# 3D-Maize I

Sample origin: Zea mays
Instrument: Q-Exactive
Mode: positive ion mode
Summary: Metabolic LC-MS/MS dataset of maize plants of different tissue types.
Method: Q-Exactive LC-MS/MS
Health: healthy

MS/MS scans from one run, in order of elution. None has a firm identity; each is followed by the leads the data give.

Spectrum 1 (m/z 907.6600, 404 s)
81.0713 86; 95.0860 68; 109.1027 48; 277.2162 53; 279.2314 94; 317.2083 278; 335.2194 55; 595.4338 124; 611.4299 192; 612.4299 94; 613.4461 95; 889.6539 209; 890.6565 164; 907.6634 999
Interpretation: Neutral losses: H2O to 889.6539. Small ions: 95.0860 C7H11+.

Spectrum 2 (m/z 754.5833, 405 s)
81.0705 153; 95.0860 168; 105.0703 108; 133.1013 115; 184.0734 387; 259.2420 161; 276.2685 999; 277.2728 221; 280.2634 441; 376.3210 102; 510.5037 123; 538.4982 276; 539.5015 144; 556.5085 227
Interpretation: Small ions: 133.1013 C10H13+, 105.0703 C8H9+, 95.0860 C7H11+, 81.0705 C6H9+.

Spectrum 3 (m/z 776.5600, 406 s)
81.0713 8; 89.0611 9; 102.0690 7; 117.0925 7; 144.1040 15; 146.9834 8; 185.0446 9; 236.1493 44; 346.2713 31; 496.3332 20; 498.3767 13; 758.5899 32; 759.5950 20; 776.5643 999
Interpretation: Composition C45H79NO7P+; not identified further. A better scan would help confirm this.

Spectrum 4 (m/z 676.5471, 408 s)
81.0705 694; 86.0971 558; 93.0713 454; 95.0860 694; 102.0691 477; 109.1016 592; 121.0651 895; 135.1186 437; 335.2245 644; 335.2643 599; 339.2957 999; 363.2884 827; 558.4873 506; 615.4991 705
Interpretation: Small ions: 121.0651 C8H9O+, 109.1016 C8H13+, 95.0860 C7H11+, 86.0971 C5H12N+, 81.0705 C6H9+. Possible markers: 86.0971 (leucine or isoleucine immonium).

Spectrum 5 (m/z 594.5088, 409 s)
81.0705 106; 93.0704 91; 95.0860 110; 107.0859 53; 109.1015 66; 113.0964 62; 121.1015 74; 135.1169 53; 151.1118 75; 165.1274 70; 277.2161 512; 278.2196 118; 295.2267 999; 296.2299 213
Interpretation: C36H68NO5+; most likely C36H64O5 as [M+NH4]+. No structure assigned. (p = 0.89).
Peaks:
295.2267 C18H31O3+
277.2161 C18H29O2+
165.1274 C11H17O+
151.1118 C10H15O+
135.1169 C10H15+
121.1015 C9H13+
113.0964 C7H13O+
109.1015 C8H13+
107.0859 C8H11+
95.0860 C7H11+
93.0704 C7H9+
81.0705 C6H9+

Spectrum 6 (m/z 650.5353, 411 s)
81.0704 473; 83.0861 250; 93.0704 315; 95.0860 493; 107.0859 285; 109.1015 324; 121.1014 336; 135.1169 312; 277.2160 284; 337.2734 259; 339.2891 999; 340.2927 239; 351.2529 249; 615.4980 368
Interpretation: Ion formula probably C39H72NO6+.
Peaks:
615.4980 C39H67O5+ (H2O + NH3 lost)
351.2529 C21H35O4+
339.2891 C21H39O3+
337.2734 C21H37O3+
277.2160 C18H29O2+
135.1169 C10H15+
121.1014 C9H13+
109.1015 C8H13+
107.0859 C8H11+
95.0860 C7H11+
93.0704 C7H9+
83.0861 C6H11+
81.0704 C6H9+

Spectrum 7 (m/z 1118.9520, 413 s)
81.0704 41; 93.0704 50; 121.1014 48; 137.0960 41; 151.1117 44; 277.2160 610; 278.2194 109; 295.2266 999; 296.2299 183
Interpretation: Ion formula probably C68H128NO10+.
Peaks:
295.2266 C18H31O3+
277.2160 C18H29O2+
151.1117 C10H15O+
137.0960 C9H13O+
121.1014 C9H13+
93.0704 C7H9+
81.0704 C6H9+

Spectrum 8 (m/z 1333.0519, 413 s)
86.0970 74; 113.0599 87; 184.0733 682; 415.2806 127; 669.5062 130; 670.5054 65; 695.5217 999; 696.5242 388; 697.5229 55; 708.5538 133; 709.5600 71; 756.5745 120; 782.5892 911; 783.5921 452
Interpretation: Small ions: 113.0599 C6H9O2+, 86.0970 C5H12N+.
